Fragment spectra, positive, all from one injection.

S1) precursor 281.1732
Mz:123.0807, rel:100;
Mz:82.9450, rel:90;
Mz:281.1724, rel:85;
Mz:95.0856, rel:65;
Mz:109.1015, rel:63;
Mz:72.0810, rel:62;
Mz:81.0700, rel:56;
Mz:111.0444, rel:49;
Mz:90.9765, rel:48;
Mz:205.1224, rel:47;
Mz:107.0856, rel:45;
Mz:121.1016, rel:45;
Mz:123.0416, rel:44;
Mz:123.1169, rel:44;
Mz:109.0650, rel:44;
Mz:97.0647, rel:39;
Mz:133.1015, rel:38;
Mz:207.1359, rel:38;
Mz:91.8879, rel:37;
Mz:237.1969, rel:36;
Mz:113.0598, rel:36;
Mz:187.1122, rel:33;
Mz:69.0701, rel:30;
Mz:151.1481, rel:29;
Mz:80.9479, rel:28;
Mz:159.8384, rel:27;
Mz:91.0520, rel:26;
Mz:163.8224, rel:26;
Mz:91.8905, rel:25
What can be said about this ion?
Tentative composition C14H26NaO4+. Another ion of the same compound would help confirm this. Retention time: 242 s.
Annotated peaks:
281.1724: precursor
207.1359: C11H20NaO2+ loss of C3H6O2
151.1481: C11H19+ loss of C3H7NaO4
133.1015: C10H13+ loss of C4H13NaO4
123.1169: C9H15+ loss of C5H11NaO4
123.0807: C8H11O+ loss of C6H15NaO3
123.0416: C5H8NaO2+ loss of C9H18O2
121.1016: C9H13+ loss of C5H13NaO4
113.0598: C6H9O2+ loss of C8H17NaO2
111.0444: C6H7O2+ loss of C8H19NaO2
109.1015: C8H13+ loss of C6H13NaO4
109.0650: C7H9O+ loss of C7H17NaO3
107.0856: C8H11+ loss of C6H15NaO4
97.0647: C6H9O+ loss of C8H17NaO3
95.0856: C7H11+ loss of C7H15NaO4
81.0700: C6H9+
69.0701: C5H9+

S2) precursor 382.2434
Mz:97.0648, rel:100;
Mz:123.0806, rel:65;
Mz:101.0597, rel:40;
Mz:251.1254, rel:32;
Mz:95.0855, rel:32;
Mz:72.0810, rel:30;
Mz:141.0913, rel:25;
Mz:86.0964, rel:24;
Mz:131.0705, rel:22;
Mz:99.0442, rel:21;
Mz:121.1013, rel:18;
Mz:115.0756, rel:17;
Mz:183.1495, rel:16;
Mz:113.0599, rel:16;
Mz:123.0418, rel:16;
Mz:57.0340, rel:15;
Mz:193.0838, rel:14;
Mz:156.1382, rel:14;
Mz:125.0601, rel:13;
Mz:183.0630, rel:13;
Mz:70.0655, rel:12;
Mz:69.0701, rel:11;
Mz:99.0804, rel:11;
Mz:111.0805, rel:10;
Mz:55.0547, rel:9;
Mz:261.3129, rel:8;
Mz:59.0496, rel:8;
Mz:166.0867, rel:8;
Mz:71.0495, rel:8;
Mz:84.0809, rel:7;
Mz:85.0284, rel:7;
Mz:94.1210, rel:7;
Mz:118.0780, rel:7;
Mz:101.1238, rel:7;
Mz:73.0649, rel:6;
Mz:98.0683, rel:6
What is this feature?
Tentative composition C17H36NO8+. Retention time: 189 s.
Annotated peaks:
166.0867: C9H12NO2+
156.1382: C9H18NO+
141.0913: C8H13O2+
131.0705: C6H11O3+
125.0601: C7H9O2+
123.0806: C8H11O+
121.1013: C9H13+
115.0756: C6H11O2+
113.0599: C6H9O2+
111.0805: C7H11O+
101.0597: C5H9O2+
99.0804: C6H11O+
99.0442: C5H7O2+
97.0648: C6H9O+
95.0855: C7H11+
85.0284: C4H5O2+
73.0649: C4H9O+
71.0495: C4H7O+
69.0701: C5H9+
59.0496: C3H7O+
57.0340: C3H5O+
55.0547: C4H7+

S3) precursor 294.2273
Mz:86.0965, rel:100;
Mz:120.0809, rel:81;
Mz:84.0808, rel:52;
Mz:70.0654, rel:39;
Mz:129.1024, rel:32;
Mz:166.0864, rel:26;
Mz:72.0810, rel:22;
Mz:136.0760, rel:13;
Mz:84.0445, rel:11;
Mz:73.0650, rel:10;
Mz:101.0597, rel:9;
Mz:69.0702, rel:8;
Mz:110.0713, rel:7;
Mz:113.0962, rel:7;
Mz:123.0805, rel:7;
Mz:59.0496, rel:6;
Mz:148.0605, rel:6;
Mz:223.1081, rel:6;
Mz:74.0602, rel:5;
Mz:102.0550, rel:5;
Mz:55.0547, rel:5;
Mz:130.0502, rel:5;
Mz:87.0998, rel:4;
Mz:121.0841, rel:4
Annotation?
Tentative composition C14H32NO5+. The call may need more than this one scan. Retention time: 109 s.
Annotated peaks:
123.0805: C8H11O+ loss of C6H21NO4
113.0962: C7H13O+ loss of C7H19NO4
101.0597: C5H9O2+ loss of C9H23NO3
73.0650: C4H9O+
69.0702: C5H9+
59.0496: C3H7O+
55.0547: C4H7+

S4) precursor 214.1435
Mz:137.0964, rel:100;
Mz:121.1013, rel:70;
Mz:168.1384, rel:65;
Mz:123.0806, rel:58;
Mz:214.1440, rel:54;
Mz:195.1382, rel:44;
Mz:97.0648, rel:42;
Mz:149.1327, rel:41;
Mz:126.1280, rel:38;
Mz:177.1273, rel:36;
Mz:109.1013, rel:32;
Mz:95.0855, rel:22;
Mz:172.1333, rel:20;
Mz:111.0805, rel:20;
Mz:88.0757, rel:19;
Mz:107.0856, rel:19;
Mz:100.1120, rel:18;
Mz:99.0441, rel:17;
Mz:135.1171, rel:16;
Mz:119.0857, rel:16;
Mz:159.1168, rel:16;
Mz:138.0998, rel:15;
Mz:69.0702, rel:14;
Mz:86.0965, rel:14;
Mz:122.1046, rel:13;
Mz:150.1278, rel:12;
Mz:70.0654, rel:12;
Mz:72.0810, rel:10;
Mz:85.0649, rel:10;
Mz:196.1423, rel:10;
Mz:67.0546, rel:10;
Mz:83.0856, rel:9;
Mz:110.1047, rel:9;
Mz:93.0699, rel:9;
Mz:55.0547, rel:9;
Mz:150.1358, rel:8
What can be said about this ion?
Likely formula C11H19NO3 ([M+H]+, ion C11H20NO3+). Retention time: 214 s.
Annotated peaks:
214.1440: precursor
172.1333: C9H18NO2+ loss of C2H2O
168.1384: C10H18NO+ loss of CH2O2
150.1278: C10H16N+ loss of CH2O2 + H2O
137.0964: C9H13O+ loss of C2H7NO2
135.1171: C10H15+ loss of CH5NO3
126.1280: C8H16N+ loss of C3H4O3
123.0806: C8H11O+ loss of C3H9NO2
121.1013: C9H13+ loss of C2H7NO3
119.0857: C9H11+ loss of C2H9NO3
111.0805: C7H11O+ loss of C4H9NO2
109.1013: C8H13+ loss of C3H7NO3
107.0856: C8H11+ loss of C3H9NO3
100.1120: C6H14N+ loss of C5H6O3
99.0441: C5H7O2+ loss of C6H13NO
97.0648: C6H9O+ loss of C5H11NO2
95.0855: C7H11+ loss of C4H9NO3
93.0699: C7H9+ loss of C4H11NO3
88.0757: C4H10NO+ loss of C7H10O2
86.0965: C5H12N+ loss of C6H8O3
85.0649: C5H9O+ loss of C6H11NO2
83.0856: C6H11+ loss of C5H9NO3
72.0810: C4H10N+ loss of C7H10O3
70.0654: C4H8N+ loss of C7H12O3
69.0702: C5H9+ loss of C6H11NO3
67.0546: C5H7+ loss of C6H13NO3
55.0547: C4H7+ loss of C7H13NO3

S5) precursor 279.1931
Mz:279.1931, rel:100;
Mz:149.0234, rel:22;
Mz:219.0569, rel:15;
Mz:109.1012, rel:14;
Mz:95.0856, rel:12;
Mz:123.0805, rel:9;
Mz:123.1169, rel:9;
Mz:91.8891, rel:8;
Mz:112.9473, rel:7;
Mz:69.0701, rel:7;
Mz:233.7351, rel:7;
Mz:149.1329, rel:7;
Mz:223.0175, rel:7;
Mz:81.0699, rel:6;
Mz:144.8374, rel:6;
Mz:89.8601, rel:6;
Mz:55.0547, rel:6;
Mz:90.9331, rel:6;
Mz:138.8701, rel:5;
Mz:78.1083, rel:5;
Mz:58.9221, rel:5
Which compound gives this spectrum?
Low-mass fragments fit 123.1169 C9H15+, 109.1012 C8H13+, 95.0856 C7H11+, 81.0699 C6H9+, 69.0701 C5H9+, 55.0547 C4H7+. Formula: undetermined. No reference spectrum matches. Retention time: 290 s.

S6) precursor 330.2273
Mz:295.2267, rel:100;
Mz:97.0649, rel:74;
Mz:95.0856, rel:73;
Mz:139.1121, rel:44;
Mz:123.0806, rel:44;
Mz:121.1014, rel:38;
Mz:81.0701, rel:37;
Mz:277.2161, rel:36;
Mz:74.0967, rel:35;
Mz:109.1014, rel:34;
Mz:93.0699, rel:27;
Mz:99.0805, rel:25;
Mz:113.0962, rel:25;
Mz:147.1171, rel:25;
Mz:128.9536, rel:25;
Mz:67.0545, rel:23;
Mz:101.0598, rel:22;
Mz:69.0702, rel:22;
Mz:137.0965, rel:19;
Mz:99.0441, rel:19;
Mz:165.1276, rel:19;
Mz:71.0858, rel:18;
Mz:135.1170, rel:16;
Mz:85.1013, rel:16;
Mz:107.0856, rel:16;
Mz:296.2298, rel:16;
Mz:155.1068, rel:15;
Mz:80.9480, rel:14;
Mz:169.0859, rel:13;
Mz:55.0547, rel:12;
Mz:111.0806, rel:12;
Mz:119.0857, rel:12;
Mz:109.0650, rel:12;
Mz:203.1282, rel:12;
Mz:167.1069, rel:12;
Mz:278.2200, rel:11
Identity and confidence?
Low-mass fragments fit 165.1276 C11H17O+, 155.1068 C9H15O2+, 147.1171 C11H15+, 139.1121 C9H15O+, 137.0965 C9H13O+, 135.1170 C10H15+, 123.0806 C8H11O+, 121.1014 C9H13+, 119.0857 C9H11+, 113.0962 C7H13O+, 111.0806 C7H11O+, 109.1014 C8H13+, 109.0650 C7H9O+, 107.0856 C8H11+, 101.0598 C5H9O2+, 99.0805 C6H11O+, 99.0441 C5H7O2+, 97.0649 C6H9O+, 95.0856 C7H11+, 93.0699 C7H9+, 85.1013 C6H13+, 81.0701 C6H9+, 74.0967 C4H12N+, 71.0858 C5H11+, 69.0702 C5H9+, 67.0545 C5H7+, 55.0547 C4H7+. Formula: undetermined. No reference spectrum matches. Retention time: 245 s.

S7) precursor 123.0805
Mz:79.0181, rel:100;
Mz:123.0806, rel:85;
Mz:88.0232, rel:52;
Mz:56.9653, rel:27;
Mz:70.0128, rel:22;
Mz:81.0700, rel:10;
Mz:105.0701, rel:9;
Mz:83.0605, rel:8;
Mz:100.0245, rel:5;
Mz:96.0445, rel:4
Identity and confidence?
Likely formula C8H10O ([M+H]+, ion C8H11O+). Retention time: 292 s.

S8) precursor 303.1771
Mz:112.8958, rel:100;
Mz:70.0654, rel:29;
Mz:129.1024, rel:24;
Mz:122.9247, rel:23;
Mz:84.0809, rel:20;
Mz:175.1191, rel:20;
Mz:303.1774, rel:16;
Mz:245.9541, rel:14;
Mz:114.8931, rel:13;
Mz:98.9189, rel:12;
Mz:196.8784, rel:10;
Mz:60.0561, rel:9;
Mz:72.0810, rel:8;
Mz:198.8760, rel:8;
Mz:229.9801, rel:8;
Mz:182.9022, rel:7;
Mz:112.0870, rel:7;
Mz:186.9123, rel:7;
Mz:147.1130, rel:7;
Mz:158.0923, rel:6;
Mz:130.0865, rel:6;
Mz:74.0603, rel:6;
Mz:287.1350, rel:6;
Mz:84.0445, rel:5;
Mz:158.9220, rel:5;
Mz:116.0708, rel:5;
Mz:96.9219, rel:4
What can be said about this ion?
Low-mass fragments fit 158.0923 C6H12N3O2+, 112.0870 C5H10N3+, 84.0809 C5H10N+, 84.0445 C4H6NO+, 74.0603 C3H8NO+, 72.0810 C4H10N+, 70.0654 C4H8N+. Formula: undetermined. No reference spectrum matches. Retention time: 14 s.

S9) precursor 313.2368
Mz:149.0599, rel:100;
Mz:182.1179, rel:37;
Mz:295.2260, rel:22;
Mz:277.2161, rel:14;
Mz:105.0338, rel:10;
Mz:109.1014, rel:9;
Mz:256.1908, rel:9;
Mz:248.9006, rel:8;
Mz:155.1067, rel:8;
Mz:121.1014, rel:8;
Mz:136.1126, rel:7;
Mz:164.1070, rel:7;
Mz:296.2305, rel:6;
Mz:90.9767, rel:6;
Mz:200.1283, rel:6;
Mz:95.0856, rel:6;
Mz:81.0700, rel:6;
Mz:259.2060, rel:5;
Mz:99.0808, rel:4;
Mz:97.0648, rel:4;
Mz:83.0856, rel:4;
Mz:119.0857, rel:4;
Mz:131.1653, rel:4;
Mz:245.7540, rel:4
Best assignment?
Tentative composition C18H33O4+. Retention time: 303 s.
Annotated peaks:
295.2260: C18H31O3+ loss of H2O
277.2161: C18H29O2+ loss of 2 H2O
259.2060: C18H27O+ loss of 3 H2O
155.1067: C9H15O2+ loss of C9H18O2
149.0599: C9H9O2+ loss of C9H24O2
121.1014: C9H13+ loss of C9H20O4
119.0857: C9H11+ loss of C9H22O4
109.1014: C8H13+
105.0338: C7H5O+
99.0808: C6H11O+
97.0648: C6H9O+
95.0856: C7H11+
83.0856: C6H11+
81.0700: C6H9+

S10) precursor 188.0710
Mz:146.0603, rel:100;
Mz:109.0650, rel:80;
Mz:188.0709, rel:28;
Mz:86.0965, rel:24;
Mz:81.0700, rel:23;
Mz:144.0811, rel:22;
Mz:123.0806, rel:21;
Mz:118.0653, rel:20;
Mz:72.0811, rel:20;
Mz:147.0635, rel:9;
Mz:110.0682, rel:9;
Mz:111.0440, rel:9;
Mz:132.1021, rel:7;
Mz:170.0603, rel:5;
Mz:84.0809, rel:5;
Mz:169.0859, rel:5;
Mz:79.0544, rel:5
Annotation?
Tentative composition C11H10NO2+. Retention time: 71 s.

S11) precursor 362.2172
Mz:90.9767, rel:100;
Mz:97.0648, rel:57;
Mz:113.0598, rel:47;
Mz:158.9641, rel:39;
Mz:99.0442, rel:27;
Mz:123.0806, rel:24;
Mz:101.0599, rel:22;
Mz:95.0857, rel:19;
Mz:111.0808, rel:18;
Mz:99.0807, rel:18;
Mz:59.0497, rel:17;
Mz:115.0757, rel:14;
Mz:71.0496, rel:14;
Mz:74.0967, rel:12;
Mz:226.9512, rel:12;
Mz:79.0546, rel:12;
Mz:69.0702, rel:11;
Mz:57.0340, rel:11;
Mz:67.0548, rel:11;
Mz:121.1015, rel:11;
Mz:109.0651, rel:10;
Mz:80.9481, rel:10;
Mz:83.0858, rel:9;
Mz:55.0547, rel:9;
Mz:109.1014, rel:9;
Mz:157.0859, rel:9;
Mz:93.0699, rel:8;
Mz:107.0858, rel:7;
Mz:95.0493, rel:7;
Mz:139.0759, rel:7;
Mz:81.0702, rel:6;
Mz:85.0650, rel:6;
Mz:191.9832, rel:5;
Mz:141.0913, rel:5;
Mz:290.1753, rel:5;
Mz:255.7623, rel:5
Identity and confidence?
Likely formula C17H28O7 ([M+NH4]+, ion C17H32NO7+). Retention time: 235 s.
Annotated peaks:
290.1753: C17H24NO3+ loss of H8O4
157.0859: C8H13O3+
141.0913: C8H13O2+
139.0759: C8H11O2+
123.0806: C8H11O+
121.1015: C9H13+
115.0757: C6H11O2+
113.0598: C6H9O2+
111.0808: C7H11O+
109.1014: C8H13+
109.0651: C7H9O+
107.0858: C8H11+
101.0599: C5H9O2+
99.0807: C6H11O+
99.0442: C5H7O2+
97.0648: C6H9O+
95.0857: C7H11+
95.0493: C6H7O+
93.0699: C7H9+
85.0650: C5H9O+
83.0858: C6H11+
81.0702: C6H9+
79.0546: C6H7+
71.0496: C4H7O+
69.0702: C5H9+
67.0548: C5H7+
59.0497: C3H7O+
57.0340: C3H5O+
55.0547: C4H7+

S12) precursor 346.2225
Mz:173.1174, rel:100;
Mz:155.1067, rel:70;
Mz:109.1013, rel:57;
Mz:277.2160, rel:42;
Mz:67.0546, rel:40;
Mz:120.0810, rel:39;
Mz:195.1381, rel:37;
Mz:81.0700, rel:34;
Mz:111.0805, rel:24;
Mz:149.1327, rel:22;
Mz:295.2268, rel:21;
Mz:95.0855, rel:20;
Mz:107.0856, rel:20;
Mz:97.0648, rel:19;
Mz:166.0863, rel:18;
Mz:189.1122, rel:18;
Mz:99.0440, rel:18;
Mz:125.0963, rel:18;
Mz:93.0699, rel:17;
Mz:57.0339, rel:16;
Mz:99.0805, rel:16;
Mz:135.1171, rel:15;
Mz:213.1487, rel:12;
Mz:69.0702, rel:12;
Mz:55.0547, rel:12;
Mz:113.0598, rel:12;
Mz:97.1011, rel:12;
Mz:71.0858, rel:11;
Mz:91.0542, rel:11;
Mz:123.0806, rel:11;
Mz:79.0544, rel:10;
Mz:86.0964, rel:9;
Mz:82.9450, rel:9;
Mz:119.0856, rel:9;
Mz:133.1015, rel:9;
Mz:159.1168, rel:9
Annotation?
Tentative composition C17H32NO6+. Retention time: 230 s.
Annotated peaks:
213.1487: C12H21O3+ loss of C5H11NO3
195.1381: C12H19O2+ loss of C5H13NO4
189.1122: C9H17O4+ loss of C8H15NO2
173.1174: C9H17O3+ loss of C8H15NO3
166.0863: C9H12NO2+ loss of C8H20O4
159.1168: C12H15+ loss of C5H17NO6
155.1067: C9H15O2+ loss of C8H17NO4
149.1327: C11H17+ loss of C6H15NO6
135.1171: C10H15+
133.1015: C10H13+
125.0963: C8H13O+
123.0806: C8H11O+
120.0810: C8H10N+
119.0856: C9H11+
113.0598: C6H9O2+
111.0805: C7H11O+
109.1013: C8H13+
107.0856: C8H11+
99.0805: C6H11O+
99.0440: C5H7O2+
97.1011: C7H13+
97.0648: C6H9O+
95.0855: C7H11+
93.0699: C7H9+
91.0542: C7H7+
86.0964: C5H12N+
81.0700: C6H9+
79.0544: C6H7+
71.0858: C5H11+
69.0702: C5H9+
67.0546: C5H7+
57.0339: C3H5O+
55.0547: C4H7+

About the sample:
Organism: Bacteroides thetatiotaomicron
Mass spectrometer: Q Exactive
Preparation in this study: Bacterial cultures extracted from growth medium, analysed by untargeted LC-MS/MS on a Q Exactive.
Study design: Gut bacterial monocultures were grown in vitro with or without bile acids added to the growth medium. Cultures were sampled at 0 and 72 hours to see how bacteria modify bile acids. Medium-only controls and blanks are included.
Time: 0 h
Strain: G000011065 | Bacteroides thetaiotaomicron ATCC 29741
Material: bacterial culture
Treatment: bile acids added
Project: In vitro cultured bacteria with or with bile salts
